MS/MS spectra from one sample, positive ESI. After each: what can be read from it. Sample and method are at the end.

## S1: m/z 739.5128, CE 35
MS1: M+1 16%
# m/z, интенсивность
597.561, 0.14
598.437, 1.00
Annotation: Best ion formula, uncertain: C41H73NO8P+. The selected precursor is its M+1 isotope peak. tR 49.7 min.

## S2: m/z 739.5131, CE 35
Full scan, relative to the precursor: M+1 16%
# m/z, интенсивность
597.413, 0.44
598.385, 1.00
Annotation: Best ion formula, uncertain: C41H73NO8P+. The selected precursor is its M+1 isotope peak. tR 49.7 min.

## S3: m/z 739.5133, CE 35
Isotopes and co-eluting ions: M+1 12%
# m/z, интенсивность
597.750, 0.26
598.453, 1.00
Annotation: Best ion formula, uncertain: C41H73NO8P+. The selected precursor is its M+1 isotope peak. tR 49.7 min.

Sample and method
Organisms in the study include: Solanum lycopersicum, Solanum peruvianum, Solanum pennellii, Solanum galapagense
Instrument: LTQ-FT (Thermo Fisher Scientific)
Run details: organism: Solanum pimpinellifolium; cultivar: LA1589; tissue: fruit
Data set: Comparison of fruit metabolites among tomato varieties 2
